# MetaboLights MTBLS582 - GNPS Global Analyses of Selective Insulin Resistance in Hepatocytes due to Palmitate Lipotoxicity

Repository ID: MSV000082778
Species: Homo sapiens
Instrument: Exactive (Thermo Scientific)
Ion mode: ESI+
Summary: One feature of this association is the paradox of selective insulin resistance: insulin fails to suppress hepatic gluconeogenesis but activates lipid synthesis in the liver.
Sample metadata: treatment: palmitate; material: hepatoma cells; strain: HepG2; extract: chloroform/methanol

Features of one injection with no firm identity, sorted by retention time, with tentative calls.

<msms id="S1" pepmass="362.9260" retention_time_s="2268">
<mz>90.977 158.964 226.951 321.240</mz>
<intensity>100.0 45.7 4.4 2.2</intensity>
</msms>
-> Probably not a sample metabolite as such: salt cluster ion, C5H5O10Na6+. Estimated probability 0.94.

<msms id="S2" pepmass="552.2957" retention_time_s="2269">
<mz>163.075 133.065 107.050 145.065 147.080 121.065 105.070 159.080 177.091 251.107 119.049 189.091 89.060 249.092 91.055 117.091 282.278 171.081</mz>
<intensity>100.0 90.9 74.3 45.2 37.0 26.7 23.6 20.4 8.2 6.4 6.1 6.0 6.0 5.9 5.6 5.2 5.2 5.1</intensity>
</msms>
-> Small ions: 171.081 C12H11O+, 121.065 C8H9O+, 107.050 C7H7O+, 105.070 C8H9+, 91.055 C7H7+, 89.060 C4H9O2+.

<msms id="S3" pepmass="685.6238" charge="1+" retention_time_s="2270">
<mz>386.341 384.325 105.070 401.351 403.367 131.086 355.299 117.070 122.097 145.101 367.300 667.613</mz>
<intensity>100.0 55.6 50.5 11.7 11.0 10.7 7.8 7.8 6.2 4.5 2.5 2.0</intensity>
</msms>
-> Small ions: 131.086 C10H11+, 122.097 C8H12N+, 117.070 C9H9+, 105.070 C8H9+. Candidate ion formulas, none certain: C42H86O4P+, score 0.15.

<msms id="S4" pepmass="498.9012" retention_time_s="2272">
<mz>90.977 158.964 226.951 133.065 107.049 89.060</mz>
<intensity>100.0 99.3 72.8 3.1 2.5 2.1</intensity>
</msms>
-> Probably not a sample metabolite as such: salt cluster ion, C7H3O10F6Na6+. Estimated probability 0.96.

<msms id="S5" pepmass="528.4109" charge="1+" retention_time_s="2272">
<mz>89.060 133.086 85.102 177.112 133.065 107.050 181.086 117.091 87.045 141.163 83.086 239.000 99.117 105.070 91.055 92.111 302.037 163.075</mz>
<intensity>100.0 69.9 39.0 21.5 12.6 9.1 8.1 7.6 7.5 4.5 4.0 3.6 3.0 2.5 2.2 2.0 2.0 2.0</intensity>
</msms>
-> Tentatively CCCCCCCCCCOCCOCCOCCOCCOCCOCCOCCOCCO or a related isomer (C26H54O9, [M+NH4]+). Class: Organooxygen compounds. Estimated probability 0.52.
Possible structures for C26H54O9 [M+NH4]+ (probability): CCCCCCCCCCOCCOCCOCCOCCOCCOCCOCCOCCO, p=0.47 | CC(C)CCCCCCCOCCOCCOCCOCCOCCOCCOCCOCCO, p=0.08 | CCCCCC(CCC)COCCOCCOCCOCCOCCOCCOCCOCCO, p=0.04 | something else, p=0.41
Peak formulas, by exact mass: 181.086 C10H13O3+ | 177.112 C8H17O4+ | 133.086 C6H13O3+ | 133.065 C9H9O+ | 117.091 C6H13O2+ | 107.050 C7H7O+ | 89.060 C4H9O2+ | 87.045 C4H7O2+ | 85.102 C6H13+ | 83.086 C6H11+

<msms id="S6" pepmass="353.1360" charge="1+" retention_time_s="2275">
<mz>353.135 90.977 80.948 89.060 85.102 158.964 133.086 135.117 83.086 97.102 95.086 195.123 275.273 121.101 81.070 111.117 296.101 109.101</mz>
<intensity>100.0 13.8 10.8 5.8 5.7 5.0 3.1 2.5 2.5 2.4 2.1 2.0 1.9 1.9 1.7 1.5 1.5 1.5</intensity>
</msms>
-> Small ions: 121.101 C9H13+, 111.117 C8H15+, 109.101 C8H13+, 97.102 C7H13+, 95.086 C7H11+, 89.060 C4H9O2+, 85.102 C6H13+, 83.086 C6H11+, 81.070 C6H9+. Commonly read as 89.060 (polyethylene glycol unit), though other structures fit.

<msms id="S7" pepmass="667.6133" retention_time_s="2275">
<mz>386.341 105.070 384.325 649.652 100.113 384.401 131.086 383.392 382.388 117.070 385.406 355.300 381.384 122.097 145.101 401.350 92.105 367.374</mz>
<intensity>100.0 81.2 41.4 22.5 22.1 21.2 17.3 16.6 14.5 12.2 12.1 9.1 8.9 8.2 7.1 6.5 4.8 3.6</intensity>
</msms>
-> Small ions: 131.086 C10H11+, 122.097 C8H12N+, 117.070 C9H9+, 105.070 C8H9+, 100.113 C6H14N+.

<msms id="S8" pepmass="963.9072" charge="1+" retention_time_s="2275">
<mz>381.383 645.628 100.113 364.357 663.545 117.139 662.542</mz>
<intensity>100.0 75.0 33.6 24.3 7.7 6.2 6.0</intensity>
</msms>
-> Small ions: 117.139 C6H17N2+, 100.113 C6H14N+.

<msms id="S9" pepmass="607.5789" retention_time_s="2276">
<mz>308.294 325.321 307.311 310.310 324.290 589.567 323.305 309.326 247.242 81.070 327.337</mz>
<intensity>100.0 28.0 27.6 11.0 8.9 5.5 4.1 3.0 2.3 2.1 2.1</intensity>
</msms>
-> Ion C38H75N2O3+, likely [M+H]+ of C38H74N2O3; structure open.

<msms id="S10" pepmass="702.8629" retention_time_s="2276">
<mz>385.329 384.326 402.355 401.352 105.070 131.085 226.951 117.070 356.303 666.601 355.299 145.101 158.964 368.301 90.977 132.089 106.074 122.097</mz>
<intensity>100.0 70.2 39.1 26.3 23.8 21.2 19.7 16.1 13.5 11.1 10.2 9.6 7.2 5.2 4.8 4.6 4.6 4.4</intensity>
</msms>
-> Small ions: 117.070 C9H9+, 105.070 C8H9+.

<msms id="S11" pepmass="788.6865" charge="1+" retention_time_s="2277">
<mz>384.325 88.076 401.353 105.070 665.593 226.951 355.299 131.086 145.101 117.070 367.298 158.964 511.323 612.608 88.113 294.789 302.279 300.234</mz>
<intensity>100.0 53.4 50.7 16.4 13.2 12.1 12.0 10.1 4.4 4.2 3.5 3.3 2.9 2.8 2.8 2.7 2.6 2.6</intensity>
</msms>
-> Small ions: 131.086 C10H11+, 105.070 C8H9+, 88.076 C4H10NO+.

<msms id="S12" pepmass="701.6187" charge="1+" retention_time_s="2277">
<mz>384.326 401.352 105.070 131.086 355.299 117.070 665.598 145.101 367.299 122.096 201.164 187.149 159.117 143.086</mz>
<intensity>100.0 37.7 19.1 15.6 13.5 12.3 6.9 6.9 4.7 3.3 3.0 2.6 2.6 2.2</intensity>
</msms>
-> Best ion formula, uncertain: C44H81N2O4+. Class: Fatty Acyls. Estimated probability 0.67.
Possible structures for C44H80N2O4 [M+H]+ (probability): CCCCCCC(O)CCCCCCCCCCC(=O)NCc1cccc(CNC(=O)CCCCCCCCCCC(O)CCCCCC)c1, p=0.42 | something else, p=0.58
Peak formulas, by exact mass: 145.101 C11H13+ | 131.086 C10H11+ | 117.070 C9H9+ | 105.070 C8H9+

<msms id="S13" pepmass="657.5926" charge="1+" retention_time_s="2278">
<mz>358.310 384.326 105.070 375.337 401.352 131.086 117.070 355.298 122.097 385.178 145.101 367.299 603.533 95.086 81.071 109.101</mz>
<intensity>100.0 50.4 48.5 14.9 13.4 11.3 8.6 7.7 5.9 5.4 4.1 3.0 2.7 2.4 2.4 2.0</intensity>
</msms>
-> Best ion formula, uncertain: C42H77N2O3+.

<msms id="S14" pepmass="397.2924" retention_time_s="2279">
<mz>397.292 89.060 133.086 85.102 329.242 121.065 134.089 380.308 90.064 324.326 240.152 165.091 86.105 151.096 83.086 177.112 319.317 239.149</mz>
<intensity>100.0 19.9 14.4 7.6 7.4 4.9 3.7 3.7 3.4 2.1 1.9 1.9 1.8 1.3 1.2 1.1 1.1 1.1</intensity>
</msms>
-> Small ions: 133.086 C6H13O3+, 121.065 C8H9O+, 89.060 C4H9O2+, 85.102 C6H13+, 83.086 C6H11+. Commonly read as 133.086 (polyethylene glycol unit), 89.060 (polyethylene glycol unit), though other structures fit.

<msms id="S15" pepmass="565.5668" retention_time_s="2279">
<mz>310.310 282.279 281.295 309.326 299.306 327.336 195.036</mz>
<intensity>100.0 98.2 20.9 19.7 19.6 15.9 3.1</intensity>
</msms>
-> Best ion formula, uncertain: C36H73N2O2+. This spectrum alone may not be enough to confirm it.

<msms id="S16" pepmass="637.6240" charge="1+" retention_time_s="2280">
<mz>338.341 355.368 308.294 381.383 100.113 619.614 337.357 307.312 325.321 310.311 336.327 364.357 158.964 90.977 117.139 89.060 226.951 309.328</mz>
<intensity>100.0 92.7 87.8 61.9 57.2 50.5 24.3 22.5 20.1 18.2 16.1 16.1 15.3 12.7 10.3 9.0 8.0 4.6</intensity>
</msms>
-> Ion C40H81N2O3+, likely [M+H]+ of C40H80N2O3; structure open.

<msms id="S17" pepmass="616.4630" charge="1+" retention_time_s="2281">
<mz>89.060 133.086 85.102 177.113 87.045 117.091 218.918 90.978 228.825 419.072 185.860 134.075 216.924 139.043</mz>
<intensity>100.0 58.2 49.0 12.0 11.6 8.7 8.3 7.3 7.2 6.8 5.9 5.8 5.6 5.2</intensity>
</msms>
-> Tentatively CCCCCCCCCCOCCOCCOCCOCCOCCOCCOCCOCCOCCOCCO or a related isomer (C30H62O11, [M+NH4]+). Class: Organooxygen compounds. Estimated probability 0.52.
Possible structures for C30H62O11 [M+NH4]+ (probability): CCCCCCCCCCOCCOCCOCCOCCOCCOCCOCCOCCOCCOCCO, p=0.36 | something else, p=0.64
Peak formulas, by exact mass: 177.113 C8H17O4+ | 133.086 C6H13O3+ | 117.091 C6H13O2+ | 89.060 C4H9O2+ | 87.045 C4H7O2+ | 85.102 C6H13+

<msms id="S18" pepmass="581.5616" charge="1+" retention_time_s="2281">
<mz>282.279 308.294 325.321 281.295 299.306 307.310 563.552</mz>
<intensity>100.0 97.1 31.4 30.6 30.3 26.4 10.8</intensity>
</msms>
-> Ion C36H73N2O3+, likely [M+H]+ of C36H72N2O3; structure open.

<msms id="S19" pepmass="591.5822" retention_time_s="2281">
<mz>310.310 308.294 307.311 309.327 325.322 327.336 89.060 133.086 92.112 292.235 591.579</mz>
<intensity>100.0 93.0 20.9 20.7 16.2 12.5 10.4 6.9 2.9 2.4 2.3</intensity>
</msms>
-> Ion formula C38H75N2O2+; adduct and structure open. This ion alone may not settle the call.

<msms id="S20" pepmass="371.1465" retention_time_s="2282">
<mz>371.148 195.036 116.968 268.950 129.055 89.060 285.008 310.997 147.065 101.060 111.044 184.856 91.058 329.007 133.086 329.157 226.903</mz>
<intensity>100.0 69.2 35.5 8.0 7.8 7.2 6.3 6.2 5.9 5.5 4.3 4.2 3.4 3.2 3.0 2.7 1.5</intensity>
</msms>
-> Reads as metal adduct ion. Estimated probability 0.57.

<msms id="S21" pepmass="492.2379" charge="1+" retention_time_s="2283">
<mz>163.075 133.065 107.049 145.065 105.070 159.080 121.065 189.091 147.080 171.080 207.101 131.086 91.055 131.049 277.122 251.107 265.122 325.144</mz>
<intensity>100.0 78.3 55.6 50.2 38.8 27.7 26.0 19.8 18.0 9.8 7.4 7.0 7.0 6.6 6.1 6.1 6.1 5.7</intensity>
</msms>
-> Ion C29H34NO6+, likely [M+NH4]+ of C29H30O6; structure open. Class: Benzene and substituted derivatives. Estimated probability 0.98.
Possible structures for C29H30O6 [M+NH4]+ (probability): c1ccc(OCC2CO2)c(Cc2cccc(Cc3ccccc3OCC3CO3)c2OCC2CO2)c1, p=0.09 | CC(c1ccc(OCC2CO2)cc1)(c1ccc(OCC2CO2)cc1)c1ccc(OCC2CO2)cc1, p=0.06 | c1cc(OCC2CO2)ccc1Cc1ccc(Cc2ccc(OCC3CO3)cc2)c(OCC2CO2)c1, p=0.04 | something else, p=0.81
Peak formulas, by exact mass: 325.144 C20H21O4+ | 251.107 C17H15O2+ | 189.091 C12H13O2+ | 171.080 C12H11O+ | 163.075 C10H11O2+ | 159.080 C11H11O+ | 147.080 C10H11O+ | 145.065 C10H9O+ | 133.065 C9H9O+ | 131.086 C10H11+ | 131.049 C9H7O+ | 121.065 C8H9O+ | 107.049 C7H7O+ | 105.070 C8H9+ | 91.055 C7H7+

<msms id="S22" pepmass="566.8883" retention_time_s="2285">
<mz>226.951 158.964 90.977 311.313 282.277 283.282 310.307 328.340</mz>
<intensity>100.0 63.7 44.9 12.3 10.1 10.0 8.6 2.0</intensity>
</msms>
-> Probably not a sample metabolite as such: salt cluster ion, C8O8F12Na5+. Estimated probability 0.82.

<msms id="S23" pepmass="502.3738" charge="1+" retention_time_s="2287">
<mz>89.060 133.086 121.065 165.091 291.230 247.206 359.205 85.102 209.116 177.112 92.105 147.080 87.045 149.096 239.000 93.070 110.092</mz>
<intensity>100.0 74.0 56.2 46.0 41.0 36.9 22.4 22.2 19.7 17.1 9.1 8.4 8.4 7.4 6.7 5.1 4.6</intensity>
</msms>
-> Tentatively CCCCCCCCCc1ccc(OCCOCCOCCOCCOCCOCCO)cc1 or a related isomer (C27H48O7, [M+NH4]+). Class: Benzene and substituted derivatives. Estimated probability 0.51.
Possible structures for C27H48O7 [M+NH4]+ (probability): CCCCCCC(C)(C)c1ccc(OCCOCCOCCOCCOCCOCCO)cc1, p=0.21 | CCCCCCCCCc1ccc(OCCOCCOCCOCCOCCOCCO)cc1, p=0.14 | something else, p=0.65
Peak formulas, by exact mass: 247.206 C17H27O+ | 165.091 C10H13O2+ | 149.096 C10H13O+ | 147.080 C10H11O+ | 121.065 C8H9O+ | 93.070 C7H9+ | 87.045 C4H7O2+ | 85.102 C6H13+

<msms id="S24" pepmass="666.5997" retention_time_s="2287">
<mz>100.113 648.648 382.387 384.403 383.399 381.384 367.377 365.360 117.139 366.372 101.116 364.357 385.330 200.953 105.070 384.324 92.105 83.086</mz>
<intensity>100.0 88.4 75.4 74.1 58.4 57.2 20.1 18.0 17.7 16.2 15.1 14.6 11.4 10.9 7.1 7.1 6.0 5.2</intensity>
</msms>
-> Small ions: 117.139 C6H17N2+, 105.070 C8H9+, 100.113 C6H14N+, 83.086 C6H11+.

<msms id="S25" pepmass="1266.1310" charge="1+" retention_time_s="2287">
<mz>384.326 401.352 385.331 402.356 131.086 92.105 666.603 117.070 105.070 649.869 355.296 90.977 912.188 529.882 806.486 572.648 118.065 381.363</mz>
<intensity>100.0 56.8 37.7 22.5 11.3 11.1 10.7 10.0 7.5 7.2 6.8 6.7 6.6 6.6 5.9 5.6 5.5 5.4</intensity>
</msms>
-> Small ions: 131.086 C10H11+, 118.065 C8H8N+, 117.070 C9H9+, 105.070 C8H9+.
